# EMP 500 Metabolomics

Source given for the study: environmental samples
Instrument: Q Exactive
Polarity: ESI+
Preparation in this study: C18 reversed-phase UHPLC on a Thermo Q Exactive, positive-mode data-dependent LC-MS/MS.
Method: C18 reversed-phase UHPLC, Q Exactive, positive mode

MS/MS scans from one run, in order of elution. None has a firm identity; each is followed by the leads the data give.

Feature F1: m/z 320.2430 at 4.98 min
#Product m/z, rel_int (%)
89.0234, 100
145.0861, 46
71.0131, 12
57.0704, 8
[M+NH4]+ of C16H30O5; best candidate, uncertain: dibutyl 2-butoxybutanedioate, CCCCOC(=O)CC(OCCCC)C(=O)OCCCC. (p = 0.55).
Chance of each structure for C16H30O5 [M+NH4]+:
- dibutyl 2-butoxybutanedioate, CCCCOC(=O)CC(OCCCC)C(=O)OCCCC: 0.55
- bis(2-methylpropyl) 2-(2-methylpropoxy)butanedioate, CC(C)COC(=O)CC(OCC(C)C)C(=O)OCC(C)C: 0.15
- bis(2-methylpropyl) 2-butoxybutanedioate, CCCCOC(CC(=O)OCC(C)C)C(=O)OCC(C)C: 0.04
- something else: 0.26

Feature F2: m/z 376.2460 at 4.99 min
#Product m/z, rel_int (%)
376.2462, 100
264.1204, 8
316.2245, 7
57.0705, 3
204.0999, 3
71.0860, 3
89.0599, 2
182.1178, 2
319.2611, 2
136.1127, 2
Precursor loses C2H4O2 to 316.2245. C20H35NNaO4+; most likely C20H35NO4 as [M+Na]+. No structure assigned. Another ion of the same compound would help confirm this. (p = 0.76)

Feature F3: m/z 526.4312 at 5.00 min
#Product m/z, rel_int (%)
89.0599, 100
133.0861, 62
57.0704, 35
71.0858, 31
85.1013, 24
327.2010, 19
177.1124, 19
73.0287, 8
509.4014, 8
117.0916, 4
Tentatively CCCCCCCCCCCCCOCCOCCOCCOCCOCCOCCOCCO or a related isomer (C27H56O8, [M+NH4]+). Class: Organooxygen compounds. (p = 0.70).
Chance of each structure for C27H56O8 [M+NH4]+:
- CCCCCCCCCCCCCOCCOCCOCCOCCOCCOCCOCCO: 0.70
- CC(C)CCCCCCCCCCOCCOCCOCCOCCOCCOCCOCCO: 0.04
- something else: 0.26

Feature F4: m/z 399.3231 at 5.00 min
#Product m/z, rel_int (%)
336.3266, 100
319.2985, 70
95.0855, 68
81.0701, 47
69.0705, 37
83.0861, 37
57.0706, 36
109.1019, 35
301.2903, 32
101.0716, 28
Tentative composition C27H43O2+. This scan alone may not settle the call. (p = 0.71)

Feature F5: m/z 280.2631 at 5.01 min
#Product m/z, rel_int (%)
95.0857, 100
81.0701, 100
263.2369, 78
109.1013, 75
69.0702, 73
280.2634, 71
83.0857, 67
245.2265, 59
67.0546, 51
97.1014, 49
Precursor loses NH3 to 263.2369, H2O + NH3 to 245.2265. A weak lead: FA 18:2 amide, C18H33NO, [M+H]+. (p = 0.66)

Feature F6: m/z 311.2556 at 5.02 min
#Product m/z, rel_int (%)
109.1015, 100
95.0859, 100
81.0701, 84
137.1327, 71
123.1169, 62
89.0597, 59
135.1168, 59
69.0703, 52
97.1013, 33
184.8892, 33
Small ions: 109.1015 C8H13+, 97.1013 C7H13+, 95.0859 C7H11+, 89.0597 C4H9O2+, 81.0701 C6H9+, 69.0703 C5H9+. No formula scored well. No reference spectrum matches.

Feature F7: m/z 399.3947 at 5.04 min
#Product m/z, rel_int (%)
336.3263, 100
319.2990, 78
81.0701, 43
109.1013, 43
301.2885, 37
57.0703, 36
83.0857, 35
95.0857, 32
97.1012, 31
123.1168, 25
Small ions: 123.1168 C9H15+, 109.1013 C8H13+, 97.1012 C7H13+, 95.0857 C7H11+, 83.0857 C6H11+, 81.0701 C6H9+, 57.0703 C4H9+. Tentative formulas, best first: C24H51N2O2+ (86% of fragment height). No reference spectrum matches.

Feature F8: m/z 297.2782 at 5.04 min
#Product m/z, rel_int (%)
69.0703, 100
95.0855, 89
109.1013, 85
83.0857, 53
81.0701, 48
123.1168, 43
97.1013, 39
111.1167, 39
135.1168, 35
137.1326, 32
A weak lead: FA 18:1 methyl ester, C19H36O2, [M+H]+. (p = 0.62)
